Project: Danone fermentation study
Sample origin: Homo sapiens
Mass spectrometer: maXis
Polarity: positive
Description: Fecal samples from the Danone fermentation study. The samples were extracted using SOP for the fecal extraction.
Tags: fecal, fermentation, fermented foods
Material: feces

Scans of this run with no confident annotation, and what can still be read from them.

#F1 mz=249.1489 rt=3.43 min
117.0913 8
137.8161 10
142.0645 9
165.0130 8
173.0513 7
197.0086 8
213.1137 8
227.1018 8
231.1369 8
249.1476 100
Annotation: Tentative composition C15H21O3+. This spectrum alone may not be enough to confirm it.

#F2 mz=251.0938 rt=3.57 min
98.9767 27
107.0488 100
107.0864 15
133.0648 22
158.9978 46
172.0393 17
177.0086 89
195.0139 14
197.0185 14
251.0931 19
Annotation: No confident match or formula.

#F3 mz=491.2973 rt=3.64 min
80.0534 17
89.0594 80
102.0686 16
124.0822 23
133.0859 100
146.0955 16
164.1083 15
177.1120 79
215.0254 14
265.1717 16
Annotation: By mass alone: 146.0955 C10H12N+, 133.0859 C6H13O3+, 89.0594 C4H9O2+. Often a marker: 133.0859 (polyethylene glycol unit), 89.0594 (polyethylene glycol unit); isomers are possible.

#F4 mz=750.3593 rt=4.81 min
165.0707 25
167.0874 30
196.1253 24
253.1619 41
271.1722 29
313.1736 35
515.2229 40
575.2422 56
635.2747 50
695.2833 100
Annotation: No confident match or formula.

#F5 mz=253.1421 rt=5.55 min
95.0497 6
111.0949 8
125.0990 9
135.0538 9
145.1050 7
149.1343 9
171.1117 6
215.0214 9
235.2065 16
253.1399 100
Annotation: Tentative composition C12H22NaO4+. This ion alone may not settle the call.

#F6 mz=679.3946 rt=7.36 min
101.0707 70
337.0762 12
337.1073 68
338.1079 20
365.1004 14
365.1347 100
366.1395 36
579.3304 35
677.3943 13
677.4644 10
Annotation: By mass alone: 101.0707 C4H9N2O+.

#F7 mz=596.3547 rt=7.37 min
179.0682 38
180.9898 39 C4H6O6P+
234.9994 53 C7H8O7P+
259.0345 34
262.9954 60 C8H8O8P+
315.0982 84 C14H20O6P+
505.2584 32
527.2413 31
545.2466 49
579.3304 100 C28H52O10P+ loss of NH3
Annotation: C28H55NO10P+; most likely C28H51O10P as [M+NH4]+. No structure assigned. This ion alone may not settle the call. Confidence 0.78.

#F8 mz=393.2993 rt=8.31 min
97.0973 5
149.0232 100 C8H5O3+
150.0282 20
167.0342 38 C8H7O4+
171.0262 4
203.0392 4
219.0671 4
330.0949 4
391.3714 4
393.2963 36 C24H41O4+ (precursor)
Annotation: Tentative composition C24H41O4+. A better scan would help confirm this. Confidence 0.77.

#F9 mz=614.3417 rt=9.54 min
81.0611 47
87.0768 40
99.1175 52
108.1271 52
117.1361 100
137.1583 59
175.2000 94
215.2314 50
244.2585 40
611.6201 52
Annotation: By mass alone: 99.1175 C7H15+.

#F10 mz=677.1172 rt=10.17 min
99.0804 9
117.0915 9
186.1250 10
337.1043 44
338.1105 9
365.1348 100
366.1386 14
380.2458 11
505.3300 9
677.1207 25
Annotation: By mass alone: 117.0915 C6H13O2+, 99.0804 C6H11O+.

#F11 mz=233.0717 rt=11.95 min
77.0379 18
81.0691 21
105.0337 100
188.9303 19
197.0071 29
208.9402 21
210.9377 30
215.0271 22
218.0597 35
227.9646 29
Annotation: By mass alone: 81.0691 C6H9+, 77.0379 C6H5+. Formula candidates: C15H9N2O+ 0.23.
